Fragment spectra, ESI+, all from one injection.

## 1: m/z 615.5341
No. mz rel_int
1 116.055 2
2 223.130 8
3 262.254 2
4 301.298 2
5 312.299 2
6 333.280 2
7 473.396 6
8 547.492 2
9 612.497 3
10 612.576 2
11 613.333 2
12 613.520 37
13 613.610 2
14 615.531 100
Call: Tentative composition C40H71O4+. A better scan would help confirm this. Eluted at 762 s.

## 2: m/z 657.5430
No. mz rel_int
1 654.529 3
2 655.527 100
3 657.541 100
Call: Tentative composition C40H74NaO5+. A better scan would help confirm this. Eluted at 763 s.

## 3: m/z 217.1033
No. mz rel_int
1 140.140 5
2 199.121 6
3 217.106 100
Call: Likely inorganic or metal-containing ion. A better scan would help confirm this. Estimated probability 0.63. Eluted at 763 s.

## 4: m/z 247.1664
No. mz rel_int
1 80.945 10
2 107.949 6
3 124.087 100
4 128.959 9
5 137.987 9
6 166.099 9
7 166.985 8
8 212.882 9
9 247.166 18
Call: Tentative composition C12H19N6+. A better scan would help confirm this. Estimated probability 0.90. Eluted at 764 s.
Peaks: m/z 247.166 precursor; m/z 124.087 C6H10N3+

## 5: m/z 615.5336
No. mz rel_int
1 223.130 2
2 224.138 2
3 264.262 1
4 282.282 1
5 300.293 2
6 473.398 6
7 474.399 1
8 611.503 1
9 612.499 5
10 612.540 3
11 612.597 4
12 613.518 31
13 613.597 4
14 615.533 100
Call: Tentative composition C40H71O4+. A better scan would help confirm this. Eluted at 765 s.

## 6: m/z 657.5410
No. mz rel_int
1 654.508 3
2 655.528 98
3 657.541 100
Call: Ion formula C40H74NaO5+; adduct and structure open. Eluted at 766 s.

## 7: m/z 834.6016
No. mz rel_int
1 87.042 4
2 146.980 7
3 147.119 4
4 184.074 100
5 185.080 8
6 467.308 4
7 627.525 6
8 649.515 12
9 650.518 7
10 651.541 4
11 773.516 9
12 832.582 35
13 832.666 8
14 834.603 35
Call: C48H85NO8P+; most likely C48H84NO8P as [M+H]+. No structure assigned. Likely class: Glycerophospholipids. Estimated probability 0.95. Eluted at 768 s.
Peaks: m/z 834.603 precursor; m/z 467.308 C23H48O7P+; m/z 87.042 C4H7O2+

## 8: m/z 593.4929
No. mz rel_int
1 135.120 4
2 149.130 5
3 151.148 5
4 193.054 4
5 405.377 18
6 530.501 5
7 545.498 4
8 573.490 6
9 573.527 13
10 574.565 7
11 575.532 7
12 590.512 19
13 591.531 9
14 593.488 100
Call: Mass differences fit HF to 573.490. Formula: undetermined. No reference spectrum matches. Eluted at 769 s.

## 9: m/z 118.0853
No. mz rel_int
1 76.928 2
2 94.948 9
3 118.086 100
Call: Tentative composition C5H12NO2+. A better scan would help confirm this. Eluted at 770 s.

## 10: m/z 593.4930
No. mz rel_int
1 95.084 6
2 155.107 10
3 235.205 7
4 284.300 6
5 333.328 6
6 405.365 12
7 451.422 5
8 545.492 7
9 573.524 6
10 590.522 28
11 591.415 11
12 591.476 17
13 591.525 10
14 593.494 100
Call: Mass differences fit CH4S to 545.492. Formula: undetermined. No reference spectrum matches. Eluted at 771 s.

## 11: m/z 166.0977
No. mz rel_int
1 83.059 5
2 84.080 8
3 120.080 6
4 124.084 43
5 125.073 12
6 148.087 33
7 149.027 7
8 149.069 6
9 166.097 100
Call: Ion formula C8H12N3O+; adduct and structure open. A better scan would help confirm this. Eluted at 775 s.

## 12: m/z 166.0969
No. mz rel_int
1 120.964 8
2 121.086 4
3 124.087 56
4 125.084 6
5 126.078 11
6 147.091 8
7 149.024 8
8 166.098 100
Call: C8H12N3O+; most likely C8H11N3O as [M+H]+. No structure assigned. A better scan would help confirm this. Estimated probability 0.80. Eluted at 776 s.
Possible structures for C8H11N3O [M+H]+ (probability): N-(4,6-dimethylpyrimidin-2-yl)acetamide, CC(=O)Nc1nc(C)cc(C)n1 (28%); N-(2,4-diaminophenyl)acetamide, CC(=O)Nc1ccc(N)cc1N (4%); something else (68%)
Peaks: m/z 166.098 precursor; m/z 124.087 C6H10N3+

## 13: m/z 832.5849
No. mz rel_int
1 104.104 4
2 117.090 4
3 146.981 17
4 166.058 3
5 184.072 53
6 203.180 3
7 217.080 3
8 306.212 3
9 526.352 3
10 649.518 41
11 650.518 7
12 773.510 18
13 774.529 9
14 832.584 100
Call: Tentatively the lipid PC 40:7 (C48H82NO8P, [M+H]+). Estimated probability 0.69. Eluted at 777 s.
Peaks: m/z 832.584 precursor; m/z 773.510 C45H74O8P+; m/z 203.180 C15H23+; m/z 184.072 C5H15NO4P+; m/z 117.090 C6H13O2+

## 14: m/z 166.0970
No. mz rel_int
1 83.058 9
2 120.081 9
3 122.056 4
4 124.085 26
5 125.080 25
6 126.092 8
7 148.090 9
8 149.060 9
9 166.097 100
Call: Tentative composition C8H12N3O+. A better scan would help confirm this. Eluted at 778 s.

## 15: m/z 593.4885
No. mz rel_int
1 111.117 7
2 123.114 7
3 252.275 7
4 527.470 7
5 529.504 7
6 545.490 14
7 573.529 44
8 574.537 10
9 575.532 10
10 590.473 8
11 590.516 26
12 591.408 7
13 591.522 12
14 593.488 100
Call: By mass alone: 111.117 C8H15+. Formula: undetermined. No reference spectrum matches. Eluted at 783 s.

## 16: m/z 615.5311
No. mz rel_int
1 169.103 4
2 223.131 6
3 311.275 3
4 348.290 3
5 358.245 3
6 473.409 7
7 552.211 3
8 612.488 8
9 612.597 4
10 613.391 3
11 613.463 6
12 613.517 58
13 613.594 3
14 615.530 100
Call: Candidate ion formulas, none certain: C35H71N2O6+ (55% of fragment height). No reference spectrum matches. Eluted at 783 s.

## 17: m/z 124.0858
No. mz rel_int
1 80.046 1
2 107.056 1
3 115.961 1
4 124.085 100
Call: Ion formula C6H10N3+; adduct and structure open. A better scan would help confirm this. Eluted at 784 s.

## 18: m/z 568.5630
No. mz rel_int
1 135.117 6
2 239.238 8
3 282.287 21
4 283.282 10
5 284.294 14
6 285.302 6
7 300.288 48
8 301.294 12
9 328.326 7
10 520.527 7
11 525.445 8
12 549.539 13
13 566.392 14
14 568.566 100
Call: Tentative composition C36H74NO3+. A better scan would help confirm this. Eluted at 785 s.

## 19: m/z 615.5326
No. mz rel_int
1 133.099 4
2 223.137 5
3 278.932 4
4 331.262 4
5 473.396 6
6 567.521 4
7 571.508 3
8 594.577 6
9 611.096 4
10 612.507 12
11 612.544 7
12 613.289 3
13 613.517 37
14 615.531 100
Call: Formula: undetermined. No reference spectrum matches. Eluted at 786 s.

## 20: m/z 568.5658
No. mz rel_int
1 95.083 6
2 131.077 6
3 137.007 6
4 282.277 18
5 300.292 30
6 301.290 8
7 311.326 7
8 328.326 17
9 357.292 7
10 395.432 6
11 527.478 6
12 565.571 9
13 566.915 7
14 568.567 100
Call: Tentative composition C36H74NO3+. Eluted at 786 s.

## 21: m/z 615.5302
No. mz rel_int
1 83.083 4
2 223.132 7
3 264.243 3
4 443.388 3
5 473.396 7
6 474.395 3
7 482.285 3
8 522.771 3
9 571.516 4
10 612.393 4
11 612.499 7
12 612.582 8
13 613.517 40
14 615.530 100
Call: Candidate ion formulas, none certain: C35H71N2O6+ (55% of fragment height). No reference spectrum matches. Eluted at 788 s.

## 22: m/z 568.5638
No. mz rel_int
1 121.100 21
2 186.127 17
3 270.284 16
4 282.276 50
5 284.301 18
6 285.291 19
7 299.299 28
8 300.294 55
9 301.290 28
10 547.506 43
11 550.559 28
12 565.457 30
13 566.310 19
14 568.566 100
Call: Tentative composition C36H74NO3+. A better scan would help confirm this. Much of the strong signal is not assigned to this ion. Eluted at 790 s.

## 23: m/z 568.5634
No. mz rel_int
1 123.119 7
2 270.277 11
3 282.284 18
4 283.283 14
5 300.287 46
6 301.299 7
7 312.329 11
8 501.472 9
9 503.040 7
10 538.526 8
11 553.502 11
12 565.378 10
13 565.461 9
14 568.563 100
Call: Tentative composition C36H74NO3+. A better scan would help confirm this. Eluted at 791 s.

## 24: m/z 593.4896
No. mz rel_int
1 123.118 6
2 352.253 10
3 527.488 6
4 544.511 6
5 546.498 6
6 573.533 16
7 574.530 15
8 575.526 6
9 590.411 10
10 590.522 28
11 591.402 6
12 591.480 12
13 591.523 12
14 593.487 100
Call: By mass alone: 123.118 C9H15+. Formula: undetermined. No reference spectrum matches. Eluted at 791 s.

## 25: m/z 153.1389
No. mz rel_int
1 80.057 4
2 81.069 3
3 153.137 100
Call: Tentative composition C9H17N2+. A better scan would help confirm this. Eluted at 792 s.

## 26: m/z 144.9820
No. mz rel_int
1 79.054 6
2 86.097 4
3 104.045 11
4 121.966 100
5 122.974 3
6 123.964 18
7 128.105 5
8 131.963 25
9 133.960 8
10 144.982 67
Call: Likely inorganic or metal-containing ion. Estimated probability 0.80. Eluted at 793 s.

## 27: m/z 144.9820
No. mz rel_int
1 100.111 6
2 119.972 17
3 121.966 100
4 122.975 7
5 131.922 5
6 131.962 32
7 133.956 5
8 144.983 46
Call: Likely inorganic or metal-containing ion. Estimated probability 0.80. Eluted at 794 s.

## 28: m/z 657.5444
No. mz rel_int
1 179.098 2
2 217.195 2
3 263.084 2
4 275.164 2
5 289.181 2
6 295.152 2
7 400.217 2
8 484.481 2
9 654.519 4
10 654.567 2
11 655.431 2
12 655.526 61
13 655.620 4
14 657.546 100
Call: Tentative composition C40H74NaO5+. A better scan would help confirm this. Eluted at 795 s.

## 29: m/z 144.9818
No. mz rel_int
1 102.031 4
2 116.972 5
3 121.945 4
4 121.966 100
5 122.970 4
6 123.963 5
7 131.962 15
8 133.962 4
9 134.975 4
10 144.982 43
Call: Likely inorganic or metal-containing ion. Estimated probability 0.80. Eluted at 795 s.

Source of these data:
MS platform: maXis
Run type: blank
Method: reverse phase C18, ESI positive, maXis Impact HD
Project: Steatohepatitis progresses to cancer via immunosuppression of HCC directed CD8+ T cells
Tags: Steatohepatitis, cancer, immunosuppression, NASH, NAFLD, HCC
